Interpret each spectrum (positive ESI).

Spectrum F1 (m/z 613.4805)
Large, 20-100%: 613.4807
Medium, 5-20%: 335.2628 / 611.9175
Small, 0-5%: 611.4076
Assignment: Ion formula probably C37H66NaO5+. tR 11.6 min.

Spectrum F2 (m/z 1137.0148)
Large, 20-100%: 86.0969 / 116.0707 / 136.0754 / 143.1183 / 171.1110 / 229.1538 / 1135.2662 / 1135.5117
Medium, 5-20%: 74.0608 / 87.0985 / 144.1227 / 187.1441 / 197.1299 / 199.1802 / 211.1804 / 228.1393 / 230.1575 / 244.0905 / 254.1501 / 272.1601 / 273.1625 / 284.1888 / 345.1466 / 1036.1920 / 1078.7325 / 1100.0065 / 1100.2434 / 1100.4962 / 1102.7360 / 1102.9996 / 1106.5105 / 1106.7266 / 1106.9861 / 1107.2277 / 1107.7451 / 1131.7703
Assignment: Small ions: 143.1183 C7H15N2O+, 116.0707 C5H10NO2+, 86.0969 C5H12N+, 74.0608 C3H8NO+. Possible markers: 86.0969 (leucine or isoleucine immonium). tR 5.3 min.

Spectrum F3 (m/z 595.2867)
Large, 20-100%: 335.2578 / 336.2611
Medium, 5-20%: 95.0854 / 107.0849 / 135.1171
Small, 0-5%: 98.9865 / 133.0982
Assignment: A weak lead: LPI 18:3, C27H47O12P, [M+H]+. tR 6.1 min.
Annotated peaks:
- m/z 95.0854 C7H11+
- m/z 107.0849 C8H11+
- m/z 135.1171 C10H15+
- m/z 335.2578 C21H35O3+

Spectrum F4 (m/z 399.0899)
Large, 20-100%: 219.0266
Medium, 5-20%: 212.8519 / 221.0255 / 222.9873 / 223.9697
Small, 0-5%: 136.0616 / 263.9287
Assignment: Neutral losses: C6H12O6 to 219.0266. tR 0.2 min.

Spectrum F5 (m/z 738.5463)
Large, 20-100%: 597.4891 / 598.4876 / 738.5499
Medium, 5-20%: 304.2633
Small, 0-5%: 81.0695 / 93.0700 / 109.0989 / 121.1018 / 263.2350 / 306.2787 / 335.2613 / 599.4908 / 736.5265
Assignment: A weak lead: HexCer 34:1;O3, C40H77NO9, [M+Na]+. This ion alone may not settle the call. tR 10.2 min.
Annotated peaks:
- m/z 81.0695 C6H9+
- m/z 93.0700 C7H9+
- m/z 121.1018 C9H13+
- m/z 304.2633 C20H34NO+
- m/z 306.2787 C20H36NO+
- m/z 597.4891 C39H65O4+
- m/z 738.5499 C40H77NNaO9+ precursor

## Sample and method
Organism: Solanum lycopersicum
Mass spectrometer: maXis
Study design: Tomato samples from different sources (grocery store, farmer's market, home garden), product types (fresh, canned, sundried) and ripening days were profiled by untargeted LC-MS/MS for a food metabolomics class. The design allows comparison of storage time and product type.
Preparation in this study: Ethanol-water (19:1) extraction of frozen solid tomato; C18 reverse-phase UHPLC on Bruker maXis Impact, positive ESI, MS and MS/MS.
Sample metadata: material: tomato fruit; origin: USA; extract: ethanol-water (19:1); setting: Farmer's Market; strain: cherry tomato; method: C18 reverse phase, positive ESI, maXis Impact; treatment: fresh
Title: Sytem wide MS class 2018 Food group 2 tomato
Keywords: tomato, food, GFOP
